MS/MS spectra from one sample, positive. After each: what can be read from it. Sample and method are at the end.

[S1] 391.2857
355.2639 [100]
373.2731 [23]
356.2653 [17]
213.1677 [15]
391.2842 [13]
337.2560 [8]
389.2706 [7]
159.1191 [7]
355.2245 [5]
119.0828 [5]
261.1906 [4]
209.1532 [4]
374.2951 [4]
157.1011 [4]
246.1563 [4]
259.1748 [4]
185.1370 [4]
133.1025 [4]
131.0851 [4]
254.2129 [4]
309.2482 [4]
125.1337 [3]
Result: Ion C24H39O4+, likely [M+H]+ of C24H38O4; structure open. This scan alone may not settle the call. Observed at 6.6 min.
Chance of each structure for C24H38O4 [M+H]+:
0.10 3a,7k-chenodeoxy-cholic-acid, CC(CCC(=O)O)C1CCC2C3C(=O)CC4CC(O)CCC4(C)C3CCC12C
0.03 CC(CCC(=O)O)C1CCC2C3CC(=O)C4CC(O)CCC4(C)C3CCC12C
0.03 3beta-Hydroxy-11-oxo-5beta-cholan-24-oic Acid, CC(CCC(=O)O)C1CCC2C3CCC4CC(O)CCC4(C)C3C(=O)CC12C
0.84 something else
Fragment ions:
209.1532: C13H21O2+
337.2560: C24H33O+ (loss of 3 H2O)
355.2639: C24H35O2+ (loss of 2 H2O)
373.2731: C24H37O3+ (loss of H2O)
391.2842: C24H39O4+ (precursor)

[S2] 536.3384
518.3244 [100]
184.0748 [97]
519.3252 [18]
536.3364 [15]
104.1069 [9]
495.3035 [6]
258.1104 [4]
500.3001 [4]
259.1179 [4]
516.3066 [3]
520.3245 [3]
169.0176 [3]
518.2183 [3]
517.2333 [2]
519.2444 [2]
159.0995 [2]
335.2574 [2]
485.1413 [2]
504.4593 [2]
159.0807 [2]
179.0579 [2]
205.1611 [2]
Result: Ion C26H51NO8P+, likely [M+H]+ of C26H50NO8P; structure open. Likely class: Glycerophospholipids. Observed at 6.7 min.
Fragment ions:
104.1069: C5H14NO+
258.1104: C8H21NO6P+
518.3244: C26H49NO7P+ (loss of H2O)
536.3364: C26H51NO8P+ (precursor)

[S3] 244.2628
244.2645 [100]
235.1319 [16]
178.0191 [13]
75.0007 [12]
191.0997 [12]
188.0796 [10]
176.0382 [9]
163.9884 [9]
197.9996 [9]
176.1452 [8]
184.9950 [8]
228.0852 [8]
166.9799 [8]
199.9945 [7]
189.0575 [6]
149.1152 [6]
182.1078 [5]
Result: Best ion formula, uncertain: C15H34NO+. This scan alone may not settle the call. Observed at 6.8 min.

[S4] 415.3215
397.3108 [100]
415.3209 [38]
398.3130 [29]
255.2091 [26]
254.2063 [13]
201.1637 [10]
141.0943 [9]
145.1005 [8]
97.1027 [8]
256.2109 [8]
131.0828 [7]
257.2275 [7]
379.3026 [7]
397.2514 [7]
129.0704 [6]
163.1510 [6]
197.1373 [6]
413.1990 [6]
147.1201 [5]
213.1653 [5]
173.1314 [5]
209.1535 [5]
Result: Ion C27H43O3+, likely [M+H]+ of C27H42O3; structure open. Likely class: Steroids and steroid derivatives. Observed at 6.8 min.
Fragment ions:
97.1027: C7H13+
129.0704: C10H9+
145.1005: C11H13+
173.1314: C13H17+
201.1637: C15H21+
209.1535: C13H21O2+
213.1653: C16H21+
255.2091: C19H27+
257.2275: C19H29+
379.3026: C27H39O+ (loss of 2 H2O)
397.3108: C27H41O2+ (loss of H2O)
415.3209: C27H43O3+ (precursor)

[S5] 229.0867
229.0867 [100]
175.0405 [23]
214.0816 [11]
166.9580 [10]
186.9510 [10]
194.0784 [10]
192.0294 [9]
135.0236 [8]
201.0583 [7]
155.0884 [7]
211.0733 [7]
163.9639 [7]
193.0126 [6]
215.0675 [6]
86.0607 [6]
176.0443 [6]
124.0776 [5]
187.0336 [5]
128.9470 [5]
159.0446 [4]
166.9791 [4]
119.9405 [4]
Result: Ion C14H13O3+, likely [M+H]+ of C14H12O3; structure open. Observed at 6.9 min.

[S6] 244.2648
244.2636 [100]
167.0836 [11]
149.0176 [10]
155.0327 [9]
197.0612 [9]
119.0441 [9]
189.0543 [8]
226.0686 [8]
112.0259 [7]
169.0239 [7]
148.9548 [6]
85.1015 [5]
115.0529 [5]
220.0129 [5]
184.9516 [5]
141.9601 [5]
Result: Best ion formula, uncertain: C15H34NO+. This scan alone may not settle the call. Observed at 6.9 min.

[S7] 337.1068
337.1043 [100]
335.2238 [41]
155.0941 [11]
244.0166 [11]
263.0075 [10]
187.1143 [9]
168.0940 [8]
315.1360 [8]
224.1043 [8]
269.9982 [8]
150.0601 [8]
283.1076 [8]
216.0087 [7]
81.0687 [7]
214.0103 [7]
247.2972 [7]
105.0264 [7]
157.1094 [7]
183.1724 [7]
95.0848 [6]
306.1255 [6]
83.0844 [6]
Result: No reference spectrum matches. No confident formula. Small ions: 83.0844 C6H11+. Observed at 7.0 min.

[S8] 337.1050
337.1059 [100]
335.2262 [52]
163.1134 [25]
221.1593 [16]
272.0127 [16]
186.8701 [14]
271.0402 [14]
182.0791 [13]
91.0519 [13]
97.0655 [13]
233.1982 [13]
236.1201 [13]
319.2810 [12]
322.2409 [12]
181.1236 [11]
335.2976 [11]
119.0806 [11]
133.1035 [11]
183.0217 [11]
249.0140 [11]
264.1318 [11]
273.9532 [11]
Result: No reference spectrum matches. No confident formula. Small ions: 119.0806 C4H11N2O2+. Observed at 7.0 min.

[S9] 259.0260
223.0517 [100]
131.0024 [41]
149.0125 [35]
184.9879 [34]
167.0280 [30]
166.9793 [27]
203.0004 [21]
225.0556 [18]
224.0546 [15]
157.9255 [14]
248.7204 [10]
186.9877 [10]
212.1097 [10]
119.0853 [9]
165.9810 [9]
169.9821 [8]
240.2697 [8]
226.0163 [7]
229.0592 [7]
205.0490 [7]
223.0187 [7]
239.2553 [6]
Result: Likely metal adduct ion. Observed at 7.1 min.

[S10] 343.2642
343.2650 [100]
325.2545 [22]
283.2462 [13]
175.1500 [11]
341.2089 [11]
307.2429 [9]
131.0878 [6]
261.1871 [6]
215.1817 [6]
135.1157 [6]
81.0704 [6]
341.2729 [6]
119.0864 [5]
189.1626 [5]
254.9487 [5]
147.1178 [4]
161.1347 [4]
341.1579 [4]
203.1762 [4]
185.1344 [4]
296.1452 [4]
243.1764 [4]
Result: Best ion formula, uncertain: C23H35O2+. Observed at 7.1 min.

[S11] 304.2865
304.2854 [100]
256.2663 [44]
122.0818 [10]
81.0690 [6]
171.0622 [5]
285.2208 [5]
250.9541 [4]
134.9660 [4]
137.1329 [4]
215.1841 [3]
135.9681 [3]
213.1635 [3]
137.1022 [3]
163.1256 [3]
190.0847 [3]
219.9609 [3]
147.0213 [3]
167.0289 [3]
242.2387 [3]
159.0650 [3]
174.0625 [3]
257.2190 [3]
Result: Best ion formula, uncertain: C17H38NO3+. This scan alone may not settle the call. Observed at 7.1 min.

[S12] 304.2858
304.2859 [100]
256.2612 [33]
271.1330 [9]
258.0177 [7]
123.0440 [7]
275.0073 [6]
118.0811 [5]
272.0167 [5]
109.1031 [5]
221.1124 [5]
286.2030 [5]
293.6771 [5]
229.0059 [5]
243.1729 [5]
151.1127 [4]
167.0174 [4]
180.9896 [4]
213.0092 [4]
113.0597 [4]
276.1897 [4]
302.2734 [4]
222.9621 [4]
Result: Best ion formula, uncertain: C17H38NO3+. This scan alone may not settle the call. Observed at 7.2 min.

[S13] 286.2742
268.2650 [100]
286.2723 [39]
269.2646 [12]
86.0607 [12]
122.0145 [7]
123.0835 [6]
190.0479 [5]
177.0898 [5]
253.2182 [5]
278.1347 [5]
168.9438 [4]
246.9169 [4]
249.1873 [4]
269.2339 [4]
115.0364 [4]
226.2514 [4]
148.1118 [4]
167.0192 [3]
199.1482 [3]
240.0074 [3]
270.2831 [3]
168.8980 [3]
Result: Ion C17H36NO2+, likely [M+H]+ of C17H35NO2; structure open. This scan alone may not settle the call. Observed at 7.2 min.
Fragment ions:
86.0607: C4H8NO+
226.2514: C15H32N+ (loss of C2H4O2)
268.2650: C17H34NO+ (loss of H2O)
286.2723: C17H36NO2+ (precursor)

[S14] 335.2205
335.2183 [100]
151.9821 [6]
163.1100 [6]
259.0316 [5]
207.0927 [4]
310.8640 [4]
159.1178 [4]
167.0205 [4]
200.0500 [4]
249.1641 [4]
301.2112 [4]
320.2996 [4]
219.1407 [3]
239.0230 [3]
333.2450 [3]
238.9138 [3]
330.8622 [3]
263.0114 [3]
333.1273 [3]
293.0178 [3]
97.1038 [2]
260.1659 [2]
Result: Best ion formula, uncertain: C18H32NaO4+. Another ion of the same compound would help confirm this. Observed at 7.4 min.

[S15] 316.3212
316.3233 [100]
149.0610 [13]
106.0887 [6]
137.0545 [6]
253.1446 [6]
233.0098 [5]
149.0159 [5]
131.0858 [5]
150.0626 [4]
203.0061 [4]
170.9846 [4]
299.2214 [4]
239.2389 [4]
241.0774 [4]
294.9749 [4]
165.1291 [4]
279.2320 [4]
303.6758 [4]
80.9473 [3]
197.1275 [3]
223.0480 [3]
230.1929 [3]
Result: Best ion formula, uncertain: C19H42NO2+. Observed at 7.5 min.

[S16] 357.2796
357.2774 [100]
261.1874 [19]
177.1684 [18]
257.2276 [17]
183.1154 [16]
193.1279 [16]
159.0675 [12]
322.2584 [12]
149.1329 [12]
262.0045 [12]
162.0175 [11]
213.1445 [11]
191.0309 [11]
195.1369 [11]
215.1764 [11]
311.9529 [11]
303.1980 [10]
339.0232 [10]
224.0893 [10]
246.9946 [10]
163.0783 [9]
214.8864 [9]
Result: Best ion formula, uncertain: C24H37O2+. Observed at 7.5 min.

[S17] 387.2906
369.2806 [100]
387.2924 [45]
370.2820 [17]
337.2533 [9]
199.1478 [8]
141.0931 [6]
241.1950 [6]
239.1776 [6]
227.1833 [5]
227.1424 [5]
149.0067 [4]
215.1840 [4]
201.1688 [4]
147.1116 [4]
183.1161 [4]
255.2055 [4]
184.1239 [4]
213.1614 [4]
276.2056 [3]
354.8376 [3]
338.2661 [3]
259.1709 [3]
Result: Best ion formula, uncertain: C25H39O3+. Another ion of the same compound would help confirm this. Observed at 7.5 min.
Fragment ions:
199.1478: C15H19+
227.1424: C16H19O+
241.1950: C18H25+
337.2533: C24H33O+ (loss of CH6O2)
369.2806: C25H37O2+ (loss of H2O)
387.2924: C25H39O3+ (precursor)

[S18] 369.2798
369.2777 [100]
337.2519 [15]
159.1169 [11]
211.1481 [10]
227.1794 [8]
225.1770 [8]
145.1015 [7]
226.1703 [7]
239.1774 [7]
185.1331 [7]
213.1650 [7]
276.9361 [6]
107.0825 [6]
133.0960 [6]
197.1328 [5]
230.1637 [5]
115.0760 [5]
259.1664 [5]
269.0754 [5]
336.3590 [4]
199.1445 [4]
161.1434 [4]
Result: Composition C25H37O2+; not identified further. Observed at 7.5 min.

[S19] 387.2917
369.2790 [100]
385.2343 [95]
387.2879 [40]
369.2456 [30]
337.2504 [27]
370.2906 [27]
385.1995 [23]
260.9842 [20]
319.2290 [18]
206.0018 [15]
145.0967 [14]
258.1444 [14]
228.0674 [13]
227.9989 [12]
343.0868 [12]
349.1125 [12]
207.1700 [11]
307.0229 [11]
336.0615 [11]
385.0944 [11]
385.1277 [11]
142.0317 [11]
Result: Best ion formula, uncertain: C25H39O3+. Some main peaks are unassigned, so the spectrum may be mixed. Observed at 7.6 min.

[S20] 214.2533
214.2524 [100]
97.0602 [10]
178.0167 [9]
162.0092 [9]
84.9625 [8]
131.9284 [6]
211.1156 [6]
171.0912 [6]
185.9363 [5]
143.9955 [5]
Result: Best ion formula, uncertain: C14H32N+. Observed at 7.6 min.

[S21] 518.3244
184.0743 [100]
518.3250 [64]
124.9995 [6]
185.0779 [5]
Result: Ion C26H49NO7P+, likely [M+H]+ of C26H48NO7P; structure open. Likely class: Glycerophospholipids. Observed at 7.6 min.
Fragment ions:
124.9995: C2H6O4P+
184.0743: C5H15NO4P+
518.3250: C26H49NO7P+ (precursor)

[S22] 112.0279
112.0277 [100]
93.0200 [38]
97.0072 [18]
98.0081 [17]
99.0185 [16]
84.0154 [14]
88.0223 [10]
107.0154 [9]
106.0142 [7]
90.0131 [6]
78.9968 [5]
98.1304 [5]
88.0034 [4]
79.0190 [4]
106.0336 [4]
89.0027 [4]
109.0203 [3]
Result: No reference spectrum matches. No confident formula. Small ions: 99.0185 C3H3N2O2+. Observed at 7.6 min.

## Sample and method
Organism: Mus musculus
MS platform: Bruker impact HD (Q-TOF)
Preparation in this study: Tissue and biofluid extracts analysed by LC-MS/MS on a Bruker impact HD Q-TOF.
Run details: time: embryonic day 17.5; treatment: poly(I:C) (maternal immune stimulation); material: maternal liver
Data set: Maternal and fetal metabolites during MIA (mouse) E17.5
